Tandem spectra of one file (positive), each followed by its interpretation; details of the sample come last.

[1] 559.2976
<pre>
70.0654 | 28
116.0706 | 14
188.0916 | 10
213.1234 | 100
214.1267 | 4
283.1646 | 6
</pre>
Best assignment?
Fragments with one fitting formula: 116.0706 C5H10NO2+, 70.0654 C4H8N+. Commonly read as 70.0654 (proline immonium), though other structures fit. Tentative formulas, best first: C25H43N4O10+ (95% of fragment height). Elutes at 59 s.

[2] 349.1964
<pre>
69.0338 | 22 C4H5O+
70.0654 | 53 C4H8N+
72.0810 | 72 C4H10N+
81.0336 | 20 C5H5O+
84.0809 | 44 C5H10N+
85.0285 | 23 C4H5O2+
86.0965 | 100 C5H12N+
97.0284 | 14 C5H5O2+
116.0707 | 40 C5H10NO2+
127.0390 | 23 C6H7O3+
136.0757 | 14 C8H10NO+
138.0526 | 19
164.1069 | 15 C10H14NO+
171.1492 | 29 C9H19N2O+
187.1439 | 23 C9H19N2O2+
190.1438 | 23 C9H20NO3+
253.1522 | 17
265.1545 | 47 C14H21N2O3+
289.1651 | 39 C14H25O6+
313.1742 | 16 C15H25N2O5+
322.1811 | 15
338.2071 | 17
</pre>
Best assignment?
Best ion formula, uncertain: C15H29N2O7+. Another ion of the same compound would help confirm this. Elutes at 59 s.

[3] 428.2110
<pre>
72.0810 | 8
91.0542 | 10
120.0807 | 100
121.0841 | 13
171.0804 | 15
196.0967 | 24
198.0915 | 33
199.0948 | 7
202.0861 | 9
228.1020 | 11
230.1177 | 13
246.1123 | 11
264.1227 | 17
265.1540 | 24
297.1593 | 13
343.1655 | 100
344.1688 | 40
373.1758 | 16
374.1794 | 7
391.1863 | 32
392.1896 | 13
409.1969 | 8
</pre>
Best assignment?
Likely formula C20H30N2O8 ([M+H]+, ion C20H31N2O8+). What was isolated is the M+1 isotope of that ion. Elutes at 59 s.

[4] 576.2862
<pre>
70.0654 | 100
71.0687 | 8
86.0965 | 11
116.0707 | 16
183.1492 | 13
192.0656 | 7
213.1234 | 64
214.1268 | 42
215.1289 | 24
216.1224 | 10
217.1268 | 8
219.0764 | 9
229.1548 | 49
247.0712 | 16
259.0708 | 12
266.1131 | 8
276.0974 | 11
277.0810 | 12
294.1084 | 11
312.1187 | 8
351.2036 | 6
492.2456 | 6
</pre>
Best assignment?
Fragments with one fitting formula: 116.0707 C5H10NO2+, 86.0965 C5H12N+, 70.0654 C4H8N+. Commonly read as 70.0654 (proline immonium), though other structures fit. Elutes at 60 s.

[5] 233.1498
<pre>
56.0499 | 9 C3H6N+
60.0448 | 38 C2H6NO+
70.0654 | 34 C4H8N+
72.0810 | 88 C4H10N+
74.0603 | 100 C3H8NO+
84.0809 | 12 C5H10N+
86.0965 | 75 C5H12N+
87.0553 | 11 C3H7N2O+
90.0550 | 7 C3H8NO2+
110.0713 | 10
114.0914 | 12 C6H12NO+
116.0706 | 12 C5H10NO2+
120.0807 | 8 C8H10N+
132.1019 | 30 C6H14NO2+
141.1022 | 5 C7H13N2O+
146.1176 | 92 C7H16NO2+
159.1129 | 95 C7H15N2O2+
173.1285 | 6 C8H17N2O2+
187.1077 | 10 C8H15N2O3+
187.1438 | 18 C9H19N2O2+
215.1392 | 11 C10H19N2O3+
233.1494 | 23 C10H21N2O4+ (precursor)
</pre>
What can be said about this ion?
Likely formula C10H20N2O4 ([M+H]+, ion C10H21N2O4+). Elutes at 61 s.
Ranked candidates for C10H20N2O4 [M+H]+: 0.07 Threonylleucine, CC(C)CC(NC(=O)C(N)C(C)O)C(=O)O; 0.06 Thr-Ile, CCC(C)C(NC(=O)C(N)C(C)O)C(=O)O; 0.87 other

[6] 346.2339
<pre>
70.0654 | 12 C4H8N+
72.0810 | 7 C4H10N+
81.0336 | 9 C5H5O+
86.0965 | 100 C5H12N+
116.0706 | 7 C5H10NO2+
199.1804 | 39 C11H23N2O+
215.1392 | 9 C10H19N2O3+
227.1755 | 11 C12H23N2O2+
233.1496 | 4 C10H21N2O4+
</pre>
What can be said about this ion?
Tentatively Leu-Leu-Thr, CC(C)CC(N)C(=O)NC(CC(C)C)C(=O)NC(C(=O)O)C(C)O or a related isomer (C16H31N3O5, [M+H]+). Likely class: Polypeptides. Elutes at 62 s.

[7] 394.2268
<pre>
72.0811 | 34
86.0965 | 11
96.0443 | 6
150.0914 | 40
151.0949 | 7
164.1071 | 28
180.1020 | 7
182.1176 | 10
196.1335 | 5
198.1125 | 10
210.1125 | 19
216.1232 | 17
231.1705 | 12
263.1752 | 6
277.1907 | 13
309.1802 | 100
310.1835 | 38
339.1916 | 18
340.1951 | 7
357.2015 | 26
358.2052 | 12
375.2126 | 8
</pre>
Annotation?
Fragments with one fitting formula: 164.1071 C10H14NO+, 150.0914 C9H12NO+, 96.0443 C5H6NO+, 86.0965 C5H12N+, 72.0811 C4H10N+. Elutes at 63 s.

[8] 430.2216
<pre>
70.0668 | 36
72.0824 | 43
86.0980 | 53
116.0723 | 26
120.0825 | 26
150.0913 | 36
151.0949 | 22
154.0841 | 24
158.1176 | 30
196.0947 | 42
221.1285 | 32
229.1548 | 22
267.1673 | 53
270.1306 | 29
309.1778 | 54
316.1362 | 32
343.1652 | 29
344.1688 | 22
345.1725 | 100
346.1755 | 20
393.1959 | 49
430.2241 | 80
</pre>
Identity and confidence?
Fragments with one fitting formula: 158.1176 C8H16NO2+, 150.0913 C9H12NO+. Elutes at 63 s.

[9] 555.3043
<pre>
70.0654 | 31 C4H8N+
116.0706 | 16 C5H10NO2+
180.1019 | 5 C10H14NO2+
198.1123 | 6 C10H16NO3+
213.1235 | 100 C10H17N2O3+
214.1268 | 5
216.1232 | 15 C10H18NO4+
249.1597 | 6 C14H21N2O2+
279.1698 | 7 C15H23N2O3+
297.1803 | 6 C15H25N2O4+
307.1645 | 6 C16H23N2O4+
309.1801 | 4 C16H25N2O4+
</pre>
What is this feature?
Best ion formula, uncertain: C26H43N4O9+. Elutes at 63 s.

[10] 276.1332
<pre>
56.0499 | 6 C3H6N+
70.0654 | 14 C4H8N+
72.0810 | 5 C4H10N+
84.0809 | 9 C5H10N+
86.0965 | 8 C5H12N+
99.0553 | 10 C4H7N2O+
116.0706 | 11 C5H10NO2+
116.1070 | 13 C6H14NO+
120.0808 | 5 C8H10N+
129.1022 | 5 C6H13N2O+
130.0656 | 6 C9H8N+
130.0863 | 48 C6H12NO2+
131.0898 | 6
132.0808 | 7 C9H10N+
146.0600 | 13 C9H8NO+
159.0918 | 5 C10H11N2+
187.0866 | 4 C11H11N2O+
188.0706 | 100 C11H10NO2+
189.0740 | 6
205.0973 | 50 C11H13N2O2+
259.1143 | 7
276.1336 | 9 C14H18N3O3+ (precursor)
</pre>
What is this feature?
Likely Alanyl-tryptophan, CC(N)C(=O)NC(Cc1c[nH]c2ccccc12)C(=O)O or a close isomer (C14H17N3O3, [M+H]+). Elutes at 64 s.
Ranked candidates for C14H17N3O3 [M+H]+: 0.72 Alanyl-tryptophan, CC(N)C(=O)NC(Cc1c[nH]c2ccccc12)C(=O)O; 0.28 other

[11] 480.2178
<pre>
86.0965 | 100 C5H12N+
116.0706 | 50 C5H10NO2+
128.1070 | 98 C7H14NO+
164.1070 | 61 C10H14NO+
165.1105 | 41
194.1176 | 27 C11H16NO2+
212.1282 | 40 C11H18NO3+
213.1316 | 31
230.1388 | 52 C11H20NO4+
231.1419 | 47
251.1389 | 21 C13H19N2O3+
252.1422 | 33
271.1284 | 22 C12H19N2O5+
277.1905 | 42 C16H25N2O2+
278.1938 | 95
280.1368 | 24
282.1523 | 21
306.1886 | 34
308.2042 | 27
395.2393 | 68
396.2433 | 21
425.2496 | 22
</pre>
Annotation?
Likely formula C19H33N3O11 ([M+H]+, ion C19H34N3O11+). This scan alone may not settle the call. Elutes at 64 s.

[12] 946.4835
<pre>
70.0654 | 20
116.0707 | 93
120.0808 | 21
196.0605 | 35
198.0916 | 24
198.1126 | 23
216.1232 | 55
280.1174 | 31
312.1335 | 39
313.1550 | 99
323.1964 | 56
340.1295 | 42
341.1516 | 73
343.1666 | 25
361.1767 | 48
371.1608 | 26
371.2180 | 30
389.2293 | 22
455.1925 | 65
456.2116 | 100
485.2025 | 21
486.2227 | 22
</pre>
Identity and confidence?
Fragments with one fitting formula: 120.0808 C8H10N+, 116.0707 C5H10NO2+, 70.0654 C4H8N+. Commonly read as 120.0808 (phenylalanine immonium), 70.0654 (proline immonium), though other structures fit. Elutes at 66 s.

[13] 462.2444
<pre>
70.0654 | 7 C4H8N+
86.0965 | 9 C5H12N+
99.0553 | 13 C4H7N2O+
116.0706 | 49 C5H10NO2+
122.0600 | 13 C7H8NO+
152.0706 | 9 C8H10NO2+
164.1070 | 8 C10H14NO+
170.0812 | 10 C8H12NO3+
188.0917 | 57 C8H14NO4+
212.1281 | 17 C11H18NO3+
230.1385 | 7 C11H20NO4+
235.1442 | 100 C13H19N2O2+
237.1598 | 10 C13H21N2O2+
247.1441 | 6 C14H19N2O2+
263.1388 | 73
265.1544 | 22 C14H21N2O3+
283.1648 | 60 C14H23N2O4+
293.1491 | 16
301.1750 | 16 C14H25N2O5+
311.1594 | 16 C15H23N2O5+
378.2027 | 33 C19H28N3O5+
408.2131 | 7 C20H30N3O6+
</pre>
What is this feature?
Likely formula C20H35N3O9 ([M+H]+, ion C20H36N3O9+). Elutes at 66 s.
Ranked candidates for C20H35N3O9 [M+H]+: 0.07 CC(C)CC(NC(=O)C(C)NCC(=O)C(O)C(O)C(O)CO)C(=O)N1CCCC1C(=O)O (in silico); 0.05 CCC(C)C(NC(=O)C(C)NCC(=O)C(O)C(O)C(O)CO)C(=O)N1CCCC1C(=O)O (in silico); 0.88 other

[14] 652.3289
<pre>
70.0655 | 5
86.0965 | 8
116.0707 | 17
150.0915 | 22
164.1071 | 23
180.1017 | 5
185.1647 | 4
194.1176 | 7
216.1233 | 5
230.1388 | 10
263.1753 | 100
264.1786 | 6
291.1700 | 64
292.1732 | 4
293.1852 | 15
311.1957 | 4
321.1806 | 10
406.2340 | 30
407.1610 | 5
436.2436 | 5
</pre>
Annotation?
Fragments with one fitting formula: 164.1071 C10H14NO+, 150.0915 C9H12NO+, 116.0707 C5H10NO2+, 86.0965 C5H12N+. Elutes at 66 s.

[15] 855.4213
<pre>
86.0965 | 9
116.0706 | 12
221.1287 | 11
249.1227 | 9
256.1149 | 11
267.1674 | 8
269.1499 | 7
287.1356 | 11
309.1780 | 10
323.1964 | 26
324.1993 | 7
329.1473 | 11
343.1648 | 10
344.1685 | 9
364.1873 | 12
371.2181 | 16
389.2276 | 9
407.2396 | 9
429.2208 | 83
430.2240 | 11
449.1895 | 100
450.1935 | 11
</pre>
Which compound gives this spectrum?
Fragments with one fitting formula: 116.0706 C5H10NO2+, 86.0965 C5H12N+. Elutes at 66 s.

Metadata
Source: Homo sapiens
Mass spectrometer: Q Exactive
Study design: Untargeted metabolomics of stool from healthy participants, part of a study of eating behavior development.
Extract: ethanol-water (9:1)
Method: C18 RP-UHPLC, Q Exactive, positive mode
Clinical group: healthy
Material: stool
Dataset: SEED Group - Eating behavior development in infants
Keywords: Metabolomics
MassIVE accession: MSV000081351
